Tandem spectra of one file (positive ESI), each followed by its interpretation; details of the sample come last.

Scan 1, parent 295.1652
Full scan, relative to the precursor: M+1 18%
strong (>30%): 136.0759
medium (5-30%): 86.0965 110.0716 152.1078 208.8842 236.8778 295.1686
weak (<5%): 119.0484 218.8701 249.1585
[M+H]+ of C15H22N2O4; probably H-Tyr-Ile-OH, CCC(C)C(NC(=O)C(N)Cc1ccc(O)cc1)C(=O)O or a near isomer. (p = 0.73). Retention time: 5.1 min. Collision energy 32.
Peaks:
86.0965 C5H12N+
119.0484 C8H7O+
136.0759 C8H10NO+
152.1078 C9H14NO+
295.1686 C15H23N2O4+ (precursor)

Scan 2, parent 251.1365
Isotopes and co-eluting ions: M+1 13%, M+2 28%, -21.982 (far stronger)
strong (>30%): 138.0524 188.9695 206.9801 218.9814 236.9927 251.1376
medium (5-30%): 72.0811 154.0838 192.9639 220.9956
The ion is C11H20N2NaO3+. This scan alone may not settle the call. Some main peaks are unassigned, so the spectrum may be mixed. Retention time: 5.1 min. Collision energy 32.

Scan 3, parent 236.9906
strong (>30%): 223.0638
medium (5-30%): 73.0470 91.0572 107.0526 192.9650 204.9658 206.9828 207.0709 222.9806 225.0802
Likely siloxane background ion. (p = 0.95) The spectrum may be mixed. Retention time: 5.2 min. Collision energy 32.

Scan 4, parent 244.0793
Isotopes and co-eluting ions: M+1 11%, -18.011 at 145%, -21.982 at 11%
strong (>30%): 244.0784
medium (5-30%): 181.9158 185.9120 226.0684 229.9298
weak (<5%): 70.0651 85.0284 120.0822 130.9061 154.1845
Tentative composition C8H15NNaO6+. Retention time: 5.2 min. Collision energy 32.

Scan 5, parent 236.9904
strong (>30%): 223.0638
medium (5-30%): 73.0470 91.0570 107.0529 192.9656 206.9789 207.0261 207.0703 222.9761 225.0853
Likely siloxane background ion. (p = 0.95) The spectrum may be mixed. Retention time: 5.3 min. Collision energy 32.

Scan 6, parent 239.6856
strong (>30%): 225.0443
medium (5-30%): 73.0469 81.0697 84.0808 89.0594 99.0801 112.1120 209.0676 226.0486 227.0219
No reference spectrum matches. Formula: undetermined. The spectrum may be mixed. Retention time: 5.3 min. Collision energy 32.

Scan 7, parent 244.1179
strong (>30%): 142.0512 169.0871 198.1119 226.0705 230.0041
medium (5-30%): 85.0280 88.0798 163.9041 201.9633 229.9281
Tentative composition C11H18NO5+. The spectrum may be mixed. Retention time: 5.3 min. Collision energy 32.

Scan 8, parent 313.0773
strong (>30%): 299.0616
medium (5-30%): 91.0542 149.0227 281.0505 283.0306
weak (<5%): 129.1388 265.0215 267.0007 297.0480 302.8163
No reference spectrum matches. Formula: undetermined. Neutral losses: CH4O to 281.0505. By mass alone: 91.0542 C7H7+. Retention time: 5.4 min. Collision energy 32.

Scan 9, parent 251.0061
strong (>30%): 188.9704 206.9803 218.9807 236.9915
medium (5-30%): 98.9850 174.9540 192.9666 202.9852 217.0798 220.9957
Likely inorganic or metal-containing ion. (p = 0.80). Retention time: 5.4 min. Collision energy 32.

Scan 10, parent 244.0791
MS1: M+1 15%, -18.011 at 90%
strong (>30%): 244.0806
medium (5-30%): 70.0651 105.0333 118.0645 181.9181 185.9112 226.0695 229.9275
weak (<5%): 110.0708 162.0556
Likely formula C8H15NO6 ([M+Na]+, ion C8H15NNaO6+). Class: Organooxygen compounds. This scan alone may not settle the call. (p = 0.89). Retention time: 5.5 min. Collision energy 32.
Peaks:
70.0651 C4H8N+
105.0333 C7H5O+
118.0645 C8H8N+
226.0695 C8H13NNaO5+ (loss of H2O)
244.0806 C8H15NNaO6+ (precursor)

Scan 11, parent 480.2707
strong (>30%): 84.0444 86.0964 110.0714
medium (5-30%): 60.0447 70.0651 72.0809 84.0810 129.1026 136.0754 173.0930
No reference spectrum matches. Tentative formulas, best first: C24H38N3O7+ 0.80. Top candidate: [M+H]+ of C24H37N3O7. Assuming C24H38N3O7+: main product ions: 173.0930 C7H13N2O3+, 136.0754 C8H10NO+, 129.1026 C6H13N2O+, 110.0714 C5H8N3+, 86.0964 C5H12N+, 84.0810 C5H10N+, 84.0444 C4H6NO+, 72.0809 C4H10N+, 70.0651 C4H8N+, 60.0447 C2H6NO+. The spectrum may be mixed. Retention time: 5.5 min. Collision energy 32.

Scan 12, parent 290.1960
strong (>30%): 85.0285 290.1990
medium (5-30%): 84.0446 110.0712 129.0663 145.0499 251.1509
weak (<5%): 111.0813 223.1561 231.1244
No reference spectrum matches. Formula: undetermined. By mass alone: 145.0499 C6H9O4+, 110.0712 C5H8N3+, 85.0285 C4H5O2+, 84.0446 C4H6NO+. The spectrum may be mixed. Retention time: 5.5 min. Collision energy 32.

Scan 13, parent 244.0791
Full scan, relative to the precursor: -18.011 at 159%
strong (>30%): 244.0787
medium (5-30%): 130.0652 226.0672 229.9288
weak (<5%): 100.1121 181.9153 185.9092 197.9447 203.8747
Tentative composition C8H15NNaO6+. Retention time: 5.5 min. Collision energy 32.

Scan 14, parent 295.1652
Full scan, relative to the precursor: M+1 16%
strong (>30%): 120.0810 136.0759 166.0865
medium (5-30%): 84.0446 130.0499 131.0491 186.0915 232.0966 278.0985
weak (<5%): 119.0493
[M+H]+ of C15H22N2O4; probably H-Tyr-Leu-OH, CC(C)CC(NC(=O)C(N)Cc1ccc(O)cc1)C(=O)O or a near isomer. (p = 0.85). Retention time: 5.5 min. Collision energy 32.
Peaks:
84.0446 C4H6NO+
119.0493 C8H7O+
120.0810 C8H10N+
130.0499 C5H8NO3+
131.0491 C9H7O+
136.0759 C8H10NO+
166.0865 C9H12NO2+
186.0915 C12H12NO+
232.0966 C13H14NO3+ (loss of C2H9NO)
Chance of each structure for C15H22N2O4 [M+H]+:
H-Tyr-Ile-OH, CCC(C)C(NC(=O)C(N)Cc1ccc(O)cc1)C(=O)O, p=0.14
H-Tyr-Leu-OH, CC(C)CC(NC(=O)C(N)Cc1ccc(O)cc1)C(=O)O, p=0.13
something else, p=0.73

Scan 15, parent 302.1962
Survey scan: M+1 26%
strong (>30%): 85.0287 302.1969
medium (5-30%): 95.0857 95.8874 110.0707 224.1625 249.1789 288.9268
Tentative composition C15H28NO5+. (p = 0.81). Retention time: 5.6 min. Collision energy 32.
Peaks:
85.0287 C4H5O2+
95.0857 C7H11+
302.1969 C15H28NO5+ (precursor)

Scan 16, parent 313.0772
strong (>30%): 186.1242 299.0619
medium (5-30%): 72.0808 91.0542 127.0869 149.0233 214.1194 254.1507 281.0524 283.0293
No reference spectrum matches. Formula: undetermined. By mass alone: 127.0869 C6H11N2O+, 91.0542 C7H7+, 72.0808 C4H10N+. Retention time: 5.6 min. Collision energy 32.

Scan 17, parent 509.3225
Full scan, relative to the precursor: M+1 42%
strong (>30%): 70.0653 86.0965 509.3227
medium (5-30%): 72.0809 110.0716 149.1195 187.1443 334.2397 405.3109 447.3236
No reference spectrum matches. Formula: undetermined. By mass alone: 110.0716 C5H8N3+, 86.0965 C5H12N+, 72.0809 C4H10N+, 70.0653 C4H8N+. Retention time: 5.7 min. Collision energy 32.

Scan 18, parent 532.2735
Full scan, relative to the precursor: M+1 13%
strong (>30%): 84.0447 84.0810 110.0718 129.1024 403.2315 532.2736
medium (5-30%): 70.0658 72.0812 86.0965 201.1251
Likely formula C21H37N7O9 ([M+H]+, ion C21H38N7O9+). This scan alone may not settle the call. (p = 0.93). Retention time: 5.7 min. Collision energy 32.
Peaks:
70.0658 C4H8N+
72.0812 C4H10N+
84.0447 C4H6NO+
84.0810 C5H10N+
86.0965 C5H12N+
110.0718 C5H8N3+
129.1024 C6H13N2O+
532.2736 C21H38N7O9+ (precursor)
Chance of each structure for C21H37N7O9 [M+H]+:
CC(C)C(N)C(=O)NC(CCCNC(=N)N)C(=O)NC(CCC(=O)O)C(=O)NC(CCC(=O)O)C(=O)O (in silico), p=0.12
something else, p=0.88

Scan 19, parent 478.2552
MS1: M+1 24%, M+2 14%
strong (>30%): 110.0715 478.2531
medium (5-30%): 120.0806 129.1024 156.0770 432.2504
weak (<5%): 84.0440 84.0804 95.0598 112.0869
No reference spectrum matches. Tentative formulas, best first: C24H36N3O7+ 0.76. Top candidate: [M+H]+ of C24H35N3O7. Assuming C24H36N3O7+: fragment formulas: 432.2504 C23H34N3O5+, 156.0770 C6H10N3O2+, 129.1024 C6H13N2O+, 120.0806 C8H10N+, 112.0869 C5H10N3+, 110.0715 C5H8N3+, 95.0598 C5H7N2+, 84.0804 C5H10N+, 84.0440 C4H6NO+. Neutral losses: CH2O2 to 432.2504. Retention time: 5.7 min. Collision energy 32.

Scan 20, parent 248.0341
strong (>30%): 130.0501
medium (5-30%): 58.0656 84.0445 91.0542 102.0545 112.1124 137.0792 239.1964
Likely inorganic or metal-containing ion. This scan alone may not settle the call. (p = 0.78). Retention time: 5.7 min. Collision energy 32.

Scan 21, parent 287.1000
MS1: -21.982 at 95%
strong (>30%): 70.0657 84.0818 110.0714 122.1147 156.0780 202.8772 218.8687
The ion is C13H16N2NaO4+. This scan alone may not settle the call. Retention time: 5.7 min. Collision energy 32.

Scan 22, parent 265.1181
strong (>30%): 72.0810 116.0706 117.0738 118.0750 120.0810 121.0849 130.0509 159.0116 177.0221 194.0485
The ion is C13H17N2O4+. This scan alone may not settle the call. The spectrum may be mixed. Retention time: 5.7 min. Collision energy 32.

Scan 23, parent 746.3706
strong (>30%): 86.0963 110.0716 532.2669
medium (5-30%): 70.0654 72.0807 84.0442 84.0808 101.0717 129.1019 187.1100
Tentative composition C30H52N9O13+. This scan alone may not settle the call. (p = 0.69). Retention time: 5.8 min. Collision energy 32.
Peaks:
70.0654 C4H8N+
72.0807 C4H10N+
84.0442 C4H6NO+
84.0808 C5H10N+
86.0963 C5H12N+
101.0717 C4H9N2O+
110.0716 C5H8N3+
129.1019 C6H13N2O+
187.1100 C11H13N3+•

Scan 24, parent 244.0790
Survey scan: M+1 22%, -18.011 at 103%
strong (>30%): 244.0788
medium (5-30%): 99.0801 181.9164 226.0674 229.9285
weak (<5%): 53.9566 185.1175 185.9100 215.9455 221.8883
The ion is C8H15NNaO6+. This scan alone may not settle the call. Retention time: 5.8 min. Collision energy 32.

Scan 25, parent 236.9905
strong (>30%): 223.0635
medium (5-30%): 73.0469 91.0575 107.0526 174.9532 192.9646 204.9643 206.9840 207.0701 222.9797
Likely siloxane background ion. (p = 0.95) The spectrum may be mixed. Retention time: 5.8 min. Collision energy 32.

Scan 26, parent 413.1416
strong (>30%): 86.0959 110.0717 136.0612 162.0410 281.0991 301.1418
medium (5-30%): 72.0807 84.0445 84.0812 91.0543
Tentatively N6-Threonylcarbamoyladenosine, CC(O)C(NC(=O)Nc1ncnc2c1ncn2C1OC(CO)C(O)C1O)C(=O)O (C15H20N6O8, [M+H]+). This scan alone may not settle the call. (p = 0.68) The spectrum may be mixed. Retention time: 5.8 min. Collision energy 32.
Peaks:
72.0807 C4H10N+
84.0445 C4H6NO+
84.0812 C5H10N+
86.0959 C5H12N+
91.0543 C7H7+
110.0717 C5H8N3+
162.0410 C6H4N5O+
281.0991 C10H13N6O4+
301.1418 C14H17N6O2+
Chance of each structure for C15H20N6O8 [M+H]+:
N6-Threonylcarbamoyladenosine, CC(O)C(NC(=O)Nc1ncnc2c1ncn2C1OC(CO)C(O)C1O)C(=O)O, p=0.68
CC(O)C(NC(=O)Nc1ncnc2nc[nH]c12)C(=O)OC1OC(CO)C(O)C1O, p=0.03
something else, p=0.29

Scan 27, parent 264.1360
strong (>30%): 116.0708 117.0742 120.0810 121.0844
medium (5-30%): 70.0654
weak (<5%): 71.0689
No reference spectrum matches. Formula: undetermined. By mass alone: 120.0810 C8H10N+, 116.0708 C5H10NO2+, 70.0654 C4H8N+. The spectrum may be mixed. Retention time: 5.8 min. Collision energy 32.

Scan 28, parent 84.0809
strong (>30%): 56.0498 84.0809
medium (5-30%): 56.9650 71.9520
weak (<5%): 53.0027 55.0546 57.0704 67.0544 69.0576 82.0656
The ion is C5H10N+. This scan alone may not settle the call. The spectrum may be mixed. Retention time: 5.8 min. Collision energy 32.

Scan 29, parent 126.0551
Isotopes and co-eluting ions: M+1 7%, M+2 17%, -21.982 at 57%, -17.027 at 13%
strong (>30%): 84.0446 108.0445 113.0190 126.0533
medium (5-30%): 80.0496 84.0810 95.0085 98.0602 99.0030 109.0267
Tentative composition C6H8NO2+. Retention time: 5.8 min. Collision energy 32.

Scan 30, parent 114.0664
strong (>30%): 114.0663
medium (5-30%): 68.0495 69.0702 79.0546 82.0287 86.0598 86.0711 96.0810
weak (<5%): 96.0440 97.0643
The ion is C4H8N3O+. The spectrum may be mixed. Retention time: 5.8 min. Collision energy 32.

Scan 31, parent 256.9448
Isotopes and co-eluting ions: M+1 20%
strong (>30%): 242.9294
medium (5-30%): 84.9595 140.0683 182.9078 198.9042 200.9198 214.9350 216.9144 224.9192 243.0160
Likely inorganic or metal-containing ion. (p = 0.80). Retention time: 5.8 min. Collision energy 32.

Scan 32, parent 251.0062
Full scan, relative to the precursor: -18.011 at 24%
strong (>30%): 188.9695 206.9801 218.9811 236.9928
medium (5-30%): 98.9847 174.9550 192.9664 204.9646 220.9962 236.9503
Likely inorganic or metal-containing ion. (p = 0.80). Retention time: 5.8 min. Collision energy 32.

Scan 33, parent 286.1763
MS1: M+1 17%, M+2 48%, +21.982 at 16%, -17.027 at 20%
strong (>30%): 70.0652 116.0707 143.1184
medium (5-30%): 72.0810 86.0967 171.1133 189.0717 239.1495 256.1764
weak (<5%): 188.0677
Tentatively Ala-Val-Pro, CC(N)C(=O)NC(C(=O)N1CCCC1C(=O)O)C(C)C or a related isomer (C13H23N3O4, [M+H]+). (p = 0.50). Retention time: 5.9 min. Collision energy 32.
Peaks:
70.0652 C4H8N+
72.0810 C4H10N+
86.0967 C5H12N+
116.0707 C5H10NO2+
143.1184 C7H15N2O+
171.1133 C8H15N2O2+
188.0677 C6H10N3O4+ (loss of C7H14)
Chance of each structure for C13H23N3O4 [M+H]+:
Ala-Val-Pro, CC(N)C(=O)NC(C(=O)N1CCCC1C(=O)O)C(C)C, p=0.50
Val-Ala-Pro, CC(NC(=O)C(N)C(C)C)C(=O)N1CCCC1C(=O)O, p=0.04
CC(C)CC(N)C(=O)NCC(=O)N1CCCC1C(=O)O, p=0.04
something else, p=0.42

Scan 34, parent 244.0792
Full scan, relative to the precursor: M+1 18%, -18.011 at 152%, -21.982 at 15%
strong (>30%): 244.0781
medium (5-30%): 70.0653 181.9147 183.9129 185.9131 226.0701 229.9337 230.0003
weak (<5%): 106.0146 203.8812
The ion is C8H15NNaO6+. This scan alone may not settle the call. Retention time: 5.9 min. Collision energy 32.

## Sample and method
Sample origin: Homo sapiens
MS platform: Thermo Q Exactive HF-X Orbitrap
Preparation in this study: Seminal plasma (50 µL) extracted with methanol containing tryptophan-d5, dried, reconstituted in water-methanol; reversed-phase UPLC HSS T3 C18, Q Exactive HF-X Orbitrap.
Clinical group: low semen quality
Birth outcome: Live birth
Material: seminal plasma
Run details: chromatography: Reversed phase; Acquity UPLC HSS T3 C18 (100 x 2.1mm, 1.8um); seminal quality: LSQ
Title: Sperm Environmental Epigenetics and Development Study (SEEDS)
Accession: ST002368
